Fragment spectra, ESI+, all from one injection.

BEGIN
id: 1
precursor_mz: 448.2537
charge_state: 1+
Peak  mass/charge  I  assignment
1  227.128  100  C12H19O4+
2  123.080  54  C8H11O+
3  413.217  48  C21H33O8+ (H2O + NH3 lost)
4  245.138  43  C12H21O5+
5  125.096  37  C8H13O+
6  189.112  36  C9H17O4+
7  243.123  33  C12H19O5+
8  187.097  21  C9H15O4+
9  97.101  19  C7H13+
10  151.075  15  C9H11O2+
11  81.070  15  C6H9+
12  141.091  14  C8H13O2+
13  95.086  13  C7H11+
14  228.131  13
15  414.221  13
16  171.102  11  C9H15O3+
17  169.086  9  C9H13O3+
18  107.086  8  C8H11+
19  79.054  6  C6H7+
20  105.070  6  C8H9+
21  246.142  6
22  153.091  5  C9H13O2+
23  83.086  5  C6H11+
24  124.084  5
25  244.126  5
26  99.044  4  C5H7O2+
27  55.055  4  C4H7+
28  135.080  4  C9H11O+
29  59.050  4  C3H7O+
30  143.107  4
31  109.101  4
32  67.055  4
33  190.115  4
34  93.070  3
35  126.099  3
END
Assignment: Tentative composition C21H38NO9+. Eluted at 175 s.

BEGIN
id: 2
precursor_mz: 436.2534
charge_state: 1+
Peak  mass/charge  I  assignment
1  227.128  100  C12H19O4+
2  213.112  85  C11H17O4+
3  401.217  80  C20H33O8+ (H2O + NH3 lost)
4  245.138  50  C12H21O5+
5  231.123  49  C11H19O5+
6  125.096  46  C8H13O+
7  83.086  45  C6H11+
8  189.112  41  C9H17O4+
9  175.097  36  C8H15O4+
10  97.101  29  C7H13+
11  111.080  26  C7H11O+
12  157.086  26  C8H13O3+
13  383.207  21  C20H31O7+ (2 H2O + NH3 lost)
14  402.220  19
15  171.102  15  C9H15O3+
16  228.131  12
17  55.055  10  C4H7+
18  214.116  10
19  139.075  8  C8H11O2+
20  107.086  7  C8H11+
21  246.142  7
22  129.091  6  C7H13O2+
23  232.126  6
24  69.070  6  C5H9+
25  384.210  5
26  67.055  5  C5H7+
27  153.091  4  C9H13O2+
28  93.070  4  C7H9+
29  135.080  4  C9H11O+
30  126.099  4
31  143.107  3
32  190.116  3
33  176.100  3
34  79.054  3
END
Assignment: Tentative composition C20H38NO9+. Eluted at 175 s.

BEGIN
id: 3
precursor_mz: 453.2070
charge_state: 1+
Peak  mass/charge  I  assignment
1  453.208  100  precursor
2  209.079  46  C9H14NaO4+
3  265.105  10  C12H18NaO5+
4  125.096  7  C8H13O+
5  267.120  5  C12H20NaO5+
6  210.081  5
7  336.185  4
8  123.080  4  C8H11O+
9  126.055  3
10  245.138  3  C12H21O5+
11  95.086  3  C7H11+
12  97.101  3  C7H13+
13  189.112  3  C9H17O4+
14  107.085  3  C8H11+
15  211.094  2  C9H16NaO4+
16  99.044  2  C5H7O2+
17  93.070  2  C7H9+
18  81.070  2  C6H9+
19  109.101  2  C8H13+
20  165.090  2  C10H13O2+
21  109.065  2  C7H9O+
22  251.125  2  C12H20NaO4+
23  310.170  2
24  151.075  2  C9H11O2+
25  133.101  2  C10H13+
26  153.091  2  C9H13O2+
27  85.065  2  C5H9O+
28  335.184  2
29  252.129  2
30  149.097  2
31  95.049  2
32  183.102  1
33  121.101  1
34  394.228  1
35  97.065  1
36  119.086  1
END
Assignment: C21H34NaO9+; most likely C21H34O9 as [M+Na]+. No structure assigned. Estimated probability 0.87. Eluted at 176 s.

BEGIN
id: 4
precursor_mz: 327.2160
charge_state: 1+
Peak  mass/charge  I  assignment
1  205.122  100
2  223.133  89  C13H19O3+
3  291.195  87  C18H27O3+ (2 H2O lost)
4  99.044  86  C5H7O2+
5  163.112  63  C11H15O+
6  127.112  48  C8H15O+
7  125.096  48  C8H13O+
8  95.086  45  C7H11+
9  107.086  44  C8H11+
10  109.065  38  C7H9O+
11  155.107  38  C9H15O2+
12  99.081  37  C6H11O+
13  123.080  36  C8H11O+
14  93.070  36  C7H9+
15  71.049  36  C4H7O+
16  85.065  36  C5H9O+
17  89.060  35
18  153.091  35  C9H13O2+
19  249.185  34  C16H25O2+ (C2H6O3 lost)
20  293.174  32  C17H25O4+ (CH6O lost)
21  309.206  32  C18H29O4+ (H2O lost)
22  273.184  31  C18H25O2+ (3 H2O lost)
23  81.070  31  C6H9+
24  109.101  29  C8H13+
25  137.096  28  C9H13O+
26  83.049  28  C5H7O+
27  121.101  27  C9H13+
28  145.101  26  C11H13+
29  135.080  25  C9H11O+
30  133.101  25  C10H13+
31  111.080  24  C7H11O+
32  95.049  24  C6H7O+
33  97.065  24  C6H9O+
34  193.122  23  C12H17O2+
35  119.086  23  C9H11+
36  149.096  22  C10H13O+
END
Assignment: Composition C18H31O5+; not identified further. Estimated probability 0.96. Eluted at 176 s.

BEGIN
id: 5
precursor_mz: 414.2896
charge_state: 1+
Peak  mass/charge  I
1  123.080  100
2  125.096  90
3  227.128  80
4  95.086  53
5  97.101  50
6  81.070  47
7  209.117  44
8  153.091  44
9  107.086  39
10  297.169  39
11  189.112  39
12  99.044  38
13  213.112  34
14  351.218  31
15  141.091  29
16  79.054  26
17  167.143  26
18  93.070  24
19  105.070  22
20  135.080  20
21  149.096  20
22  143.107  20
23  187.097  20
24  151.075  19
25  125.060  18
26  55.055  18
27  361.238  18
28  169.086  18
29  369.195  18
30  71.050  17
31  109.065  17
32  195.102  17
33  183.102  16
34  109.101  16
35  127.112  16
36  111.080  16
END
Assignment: By mass alone: 167.143 C11H19O+, 149.096 C10H13O+, 143.107 C8H15O2+, 141.091 C8H13O2+, 125.060 C7H9O2+, 109.101 C8H13+, 109.065 C7H9O+, 107.086 C8H11+, 105.070 C8H9+, 99.044 C5H7O2+, 97.101 C7H13+, 95.086 C7H11+, 93.070 C7H9+, 81.070 C6H9+, 79.054 C6H7+, 71.050 C4H7O+, 55.055 C4H7+. Eluted at 176 s.

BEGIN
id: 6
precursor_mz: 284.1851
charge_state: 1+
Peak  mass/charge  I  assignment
1  163.075  100
2  89.060  62
3  156.011  58
4  155.107  49  C9H15O2+
5  95.086  49  C7H11+
6  111.081  48  C7H11O+
7  99.044  47  C5H7O2+
8  127.112  44  C8H15O+
9  193.122  37  C12H17O2+ (C3H9NO2 lost)
10  107.086  37  C8H11+
11  123.080  37  C8H11O+
12  81.070  36  C6H9+
13  105.034  36  C7H5O+
14  99.080  34  C6H11O+
15  121.101  33  C9H13+
16  97.065  32  C6H9O+
17  133.086  31
18  249.149  31  C15H21O3+ (H2O + NH3 lost)
19  93.070  30  C7H9+
20  109.065  29  C7H9O+
21  125.096  28  C8H13O+
22  119.086  28  C9H11+
23  163.112  28  C11H15O+
24  83.086  27  C6H11+
25  71.086  27  C5H11+
26  95.049  27  C6H7O+
27  109.101  27  C8H13+
28  267.159  27  C15H23O4+ (NH3 lost)
29  81.034  26  C5H5O+
30  71.049  26  C4H7O+
31  133.101  26  C10H13+
32  139.112  25  C9H15O+
33  151.112  23  C10H15O+
34  249.184  22
35  267.195  20
36  149.096  19  C10H13O+
END
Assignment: Tentative composition C15H26NO4+. Estimated probability 0.76. Eluted at 176 s.
Chance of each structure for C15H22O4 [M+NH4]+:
- CC1=COC2OC3(C)CCC4C(C)CCC1C24OO3 (0.10)
- CC1C(=O)OC2C1CCC1(C)OC1CCC1(C)OC21 (0.05)
- other (0.85)

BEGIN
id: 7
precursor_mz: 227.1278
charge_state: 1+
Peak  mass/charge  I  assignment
1  185.101  100
2  227.128  100  precursor
3  194.106  70
4  176.096  67
5  125.096  62  C8H13O+
6  109.101  52  C8H13+
7  97.101  35  C7H13+
8  107.086  33  C8H11+
9  151.112  27  C10H15O+ (C2H4O3 lost)
10  209.154  25
11  55.055  25  C4H7+
12  81.070  24  C6H9+
13  123.080  24  C8H11O+
14  99.080  24  C6H11O+
15  83.086  22  C6H11+
16  67.055  22  C5H7+
17  189.112  22  C9H17O4+ (C3H2 lost)
18  99.044  20  C5H7O2+
19  71.049  20  C4H7O+
20  56.965  19
21  85.065  19  C5H9O+
22  71.086  18  C5H11+
23  95.086  18  C7H11+
24  57.070  17  C4H9+
25  93.070  16  C7H9+
26  163.106  16
27  167.091  16
28  127.112  14  C8H15O+
29  69.070  14  C5H9+
30  121.101  14  C9H13+
31  133.101  13  C10H13+ (C2H6O4 lost)
32  171.103  12  C9H15O3+ (C3H4O lost)
33  203.111  12
34  79.054  11  C6H7+
35  173.132  11
36  191.143  10
END
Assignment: Composition C12H19O4+; not identified further. Possibly formed in the source. Estimated probability 0.99. Eluted at 177 s.

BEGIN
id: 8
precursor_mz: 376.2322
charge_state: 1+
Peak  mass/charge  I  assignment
1  99.044  100  C5H7O2+
2  59.050  45  C3H7O+
3  71.049  38  C4H7O+
4  125.096  23  C8H13O+
5  101.060  15  C5H9O2+
6  107.086  14  C8H11+
7  95.086  13  C7H11+
8  123.080  12  C8H11O+
9  109.101  11  C8H13+
10  149.096  10  C10H13O+
11  81.070  10  C6H9+
12  93.070  10  C7H9+
13  153.091  9  C9H13O2+
14  127.112  9  C8H15O+
15  155.107  9  C9H15O2+
16  121.101  8  C9H13+
17  83.086  8  C6H11+
18  109.065  8  C7H9O+
19  183.102  7  C10H15O3+
20  133.101  7  C10H13+
21  111.081  7  C7H11O+
22  209.117  7
23  85.065  7  C5H9O+
24  189.112  6  C9H17O4+
25  147.117  6  C11H15+
26  83.049  6  C5H7O+
27  97.065  6  C6H9O+
28  141.091  6  C8H13O2+
29  105.070  6  C8H9+
30  135.080  6  C9H11O+
31  119.085  6  C9H11+
32  165.091  6  C10H13O2+
33  137.096  6  C9H13O+
34  100.048  6
35  67.055  5  C5H7+
36  99.081  5  C6H11O+
END
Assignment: C18H34NO7+; most likely C18H30O7 as [M+NH4]+. No structure assigned. This scan alone may not settle the call. Estimated probability 0.81. Eluted at 177 s.

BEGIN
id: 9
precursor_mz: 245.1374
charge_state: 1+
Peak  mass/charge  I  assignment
1  152.079  100
2  124.084  59
3  125.096  55  C8H13O+
4  151.075  50  C9H11O2+ (C3H10O3 lost)
5  194.106  47
6  123.080  46  C8H11O+
7  97.101  42  C7H13+
8  245.138  39  precursor
9  189.112  36  C9H17O4+ (C3H4O lost)
10  95.086  34  C7H11+
11  185.101  34
12  141.127  25  C9H17O+
13  139.112  23  C9H15O+
14  226.180  21
15  176.096  20
16  81.070  17  C6H9+
17  106.073  16
18  83.086  15  C6H11+
19  107.085  15  C8H11+
20  61.040  14
21  55.055  13  C4H7+
22  105.070  13  C8H9+
23  93.070  13  C7H9+
24  113.096  12  C7H13O+
25  203.112  11
26  67.055  11  C5H7+
27  57.034  11  C3H5O+
28  121.101  10  C9H13+
29  198.120  10
30  79.054  10  C6H7+
31  153.081  10
32  171.102  10  C9H15O3+ (C3H6O2 lost)
33  69.070  9  C5H9+
34  96.089  8
35  134.068  7
36  180.174  6
END
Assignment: Tentative composition C12H21O5+. This ion alone may not settle the call. Estimated probability 0.88. Eluted at 177 s.

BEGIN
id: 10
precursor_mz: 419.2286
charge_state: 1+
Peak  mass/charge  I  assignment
1  227.128  100  C12H19O4+
2  213.112  82  C11H17O4+
3  83.086  74  C6H11+
4  125.096  67  C8H13O+
5  189.112  56  C9H17O4+
6  401.217  55  C20H33O8+ (H2O lost)
7  175.097  53  C8H15O4+
8  97.101  47  C7H13+
9  111.080  37  C7H11O+
10  245.138  36  C12H21O5+
11  231.123  34  C11H19O5+
12  157.086  26  C8H13O3+
13  193.122  24  C12H17O2+
14  293.210  24  C18H29O3+
15  383.206  20  C20H31O7+ (2 H2O lost)
16  107.086  17  C8H11+
17  285.169  17  C15H25O5+
18  55.055  16  C4H7+
19  402.221  14
20  67.055  13  C5H7+
21  171.102  13  C9H15O3+
22  229.144  13  C12H21O4+
23  81.070  12  C6H9+
24  211.133  12  C12H19O3+
25  69.070  12  C5H9+
26  228.131  12
27  109.101  12  C8H13+
28  214.116  11
29  93.070  10  C7H9+
30  139.075  10  C8H11O2+
31  95.085  10  C7H11+
32  135.080  9  C9H11O+
33  99.044  9  C5H7O2+
34  81.034  9  C5H5O+
35  385.260  9
36  99.080  9  C6H11O+
END
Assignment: Tentative composition C20H35O9+. Eluted at 177 s.

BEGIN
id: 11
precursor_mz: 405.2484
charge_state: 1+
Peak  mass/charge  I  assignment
1  125.096  100  C8H13O+
2  97.101  80  C7H13+
3  387.238  68  C20H35O7+ (H2O lost)
4  189.112  67  C9H17O4+
5  245.138  41  C12H21O5+
6  227.128  39  C12H19O4+
7  217.144  37  C11H21O4+
8  107.086  27  C8H11+
9  55.055  24  C4H7+
10  83.086  24  C6H11+
11  171.102  24  C9H15O3+
12  369.227  19  C20H33O6+ (2 H2O lost)
13  388.242  17
14  79.054  15  C6H7+
15  143.107  15  C8H15O2+
16  67.055  13  C5H7+
17  153.091  11  C9H13O2+
18  81.070  11  C6H9+
19  149.096  8  C10H13O+
20  126.099  8
21  199.133  8  C11H19O3+
22  190.116  7
23  135.081  6  C9H11O+
24  246.142  6
25  69.034  6  C4H5O+
26  69.070  6  C5H9+
27  228.131  6
28  98.105  5
29  370.231  5
30  209.117  4
31  57.034  4
32  218.147  4
33  93.070  4
34  109.101  3
35  83.049  3
END
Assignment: Tentative composition C20H37O8+. Eluted at 179 s.

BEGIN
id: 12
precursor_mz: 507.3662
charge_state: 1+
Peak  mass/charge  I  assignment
1  227.128  100  C12H19O4+
2  277.216  94  C18H29O2+
3  125.096  81  C8H13O+
4  81.070  79  C6H9+
5  163.112  70  C11H15O+
6  245.138  67  C12H21O5+
7  189.112  65  C9H17O4+
8  295.227  61  C18H31O3+
9  93.070  60  C7H9+
10  95.086  58  C7H11+
11  107.086  57  C8H11+
12  121.101  56  C9H13+
13  97.101  54  C7H13+
14  67.055  52  C5H7+
15  109.101  44  C8H13+
16  251.126  41
17  191.106  39  C12H15O2+
18  135.117  39  C10H15+
19  79.054  39  C6H7+
20  147.117  39  C11H15+
21  83.086  39  C6H11+
22  139.112  38  C9H15O+
23  133.101  38  C10H13+
24  145.101  37  C11H13+
25  301.164  36  C15H25O6+
26  265.144  36  C15H21O4+
27  99.081  34  C6H11O+
28  69.070  33  C5H9+
29  97.065  32  C6H9O+
30  105.070  32  C8H9+
31  95.049  32  C6H7O+
32  151.112  30  C10H15O+
33  119.086  30  C9H11+
34  111.080  30  C7H11O+
35  131.086  29  C10H11+
36  71.086  28  C5H11+
END
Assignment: Tentative composition C30H51O6+. Estimated probability 0.77. Eluted at 179 s.

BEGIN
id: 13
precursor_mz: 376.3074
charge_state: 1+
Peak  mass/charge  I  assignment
1  99.044  100  C5H7O2+
2  59.050  86  C3H7O+
3  71.049  40  C4H7O+
4  258.101  31
5  125.096  26  C8H13O+
6  107.086  19  C8H11+
7  95.086  19  C7H11+
8  123.081  19  C8H11O+
9  101.060  18  C5H9O2+
10  153.091  17  C9H13O2+
11  93.070  15  C7H9+
12  149.096  14  C10H13O+
13  81.070  14  C6H9+
14  127.112  14  C8H15O+
15  109.101  14  C8H13+
16  155.107  13  C9H15O2+
17  171.102  12  C9H15O3+
18  121.101  11  C9H13+
19  109.065  11  C7H9O+
20  135.080  10  C9H11O+
21  85.065  10  C5H9O+
22  97.065  10  C6H9O+
23  133.101  10  C10H13+
24  119.086  9  C9H11+
25  111.081  9  C7H11O+
26  99.081  9  C6H11O+
27  197.082  9
28  95.049  9  C6H7O+
29  137.096  8  C9H13O+
30  147.117  8  C11H15+
31  209.117  8
32  67.055  8  C5H7+
33  83.049  8  C5H7O+
34  60.045  8
35  79.054  8  C6H7+
36  105.034  8  C7H5O+
END
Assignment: Tentative composition C20H42NO5+. This scan alone may not settle the call. Estimated probability 0.61. Eluted at 179 s.

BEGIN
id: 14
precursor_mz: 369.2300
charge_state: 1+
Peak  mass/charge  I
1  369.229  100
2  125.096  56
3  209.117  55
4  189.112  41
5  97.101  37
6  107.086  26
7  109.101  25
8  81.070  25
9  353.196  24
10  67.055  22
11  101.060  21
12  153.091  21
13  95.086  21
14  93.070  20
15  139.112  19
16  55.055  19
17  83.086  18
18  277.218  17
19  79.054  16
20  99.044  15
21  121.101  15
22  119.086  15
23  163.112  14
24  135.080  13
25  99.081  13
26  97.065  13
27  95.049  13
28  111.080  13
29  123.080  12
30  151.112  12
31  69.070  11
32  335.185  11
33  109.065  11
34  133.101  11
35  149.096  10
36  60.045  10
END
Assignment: By mass alone: 149.096 C10H13O+, 133.101 C10H13+, 121.101 C9H13+, 119.086 C9H11+, 109.101 C8H13+, 109.065 C7H9O+, 107.086 C8H11+, 101.060 C5H9O2+, 99.081 C6H11O+, 97.101 C7H13+, 97.065 C6H9O+, 95.086 C7H11+, 93.070 C7H9+, 83.086 C6H11+, 81.070 C6H9+, 79.054 C6H7+, 69.070 C5H9+, 67.055 C5H7+, 60.045 C2H6NO+, 55.055 C4H7+. Eluted at 180 s.

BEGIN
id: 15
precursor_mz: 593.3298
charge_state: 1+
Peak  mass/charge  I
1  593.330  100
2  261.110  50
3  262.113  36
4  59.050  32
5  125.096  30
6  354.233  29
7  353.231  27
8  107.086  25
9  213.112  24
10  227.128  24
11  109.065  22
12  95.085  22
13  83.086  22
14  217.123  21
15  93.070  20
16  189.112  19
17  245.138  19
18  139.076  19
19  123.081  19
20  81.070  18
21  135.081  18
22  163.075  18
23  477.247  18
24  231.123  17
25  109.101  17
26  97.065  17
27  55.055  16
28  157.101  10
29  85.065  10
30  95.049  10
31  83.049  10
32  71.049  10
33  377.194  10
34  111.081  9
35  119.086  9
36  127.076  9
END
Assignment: By mass alone: 157.101 C12H13+, 135.081 C9H11O+, 127.076 C7H11O2+, 123.081 C8H11O+, 119.086 C9H11+, 109.101 C8H13+, 109.065 C7H9O+, 107.086 C8H11+, 95.085 C7H11+, 93.070 C7H9+, 85.065 C5H9O+, 83.086 C6H11+, 81.070 C6H9+, 71.049 C4H7O+, 59.050 C3H7O+, 55.055 C4H7+. Eluted at 180 s.

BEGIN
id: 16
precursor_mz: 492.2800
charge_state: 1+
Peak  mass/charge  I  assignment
1  213.112  100  C11H17O4+
2  227.128  71  C12H19O4+
3  175.112  48  C12H15O+
4  117.070  46  C9H9+
5  457.244  40  C23H37O9+ (H2O + NH3 lost)
6  283.154  39  C15H23O5+
7  137.060  38  C8H9O2+
8  167.107  37  C10H15O2+
9  439.232  36  C23H35O8+ (2 H2O + NH3 lost)
10  95.049  33  C6H7O+
11  125.096  30  C8H13O+
12  163.112  26  C11H15O+
13  191.107  25  C12H15O2+
14  181.123  24  C11H17O2+
15  83.086  23  C6H11+
16  231.122  23  C11H19O5+
17  157.102  23  C12H13+
18  133.101  21  C10H13+
19  111.081  21  C7H11O+
20  175.097  21  C8H15O4+
21  131.086  21  C10H11+
22  107.086  20  C8H11+
23  109.101  19  C8H13+
24  95.086  18  C7H11+
25  99.044  18  C5H7O2+
26  111.044  17  C6H7O2+
27  81.070  16  C6H9+
28  209.117  15  C12H17O3+
29  157.086  15  C8H13O3+
30  151.076  15  C9H11O2+
31  149.096  15  C10H13O+
32  109.065  15  C7H9O+
33  59.050  14  C3H7O+
34  269.139  14  C14H21O5+
35  163.076  14  C10H11O2+
36  93.070  14  C7H9+
END
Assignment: Tentative composition C23H42NO10+. Estimated probability 0.81. Eluted at 180 s.

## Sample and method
Species: Homo sapiens
Mass spectrometer: Q Exactive
Study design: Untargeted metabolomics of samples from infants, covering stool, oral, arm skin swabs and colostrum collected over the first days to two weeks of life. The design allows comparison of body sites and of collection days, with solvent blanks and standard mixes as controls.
Sample metadata: time: day 6; material: oral cavity swab; extract: ethanol-water (9:1); method: C18 reverse phase, positive ESI, Q Exactive
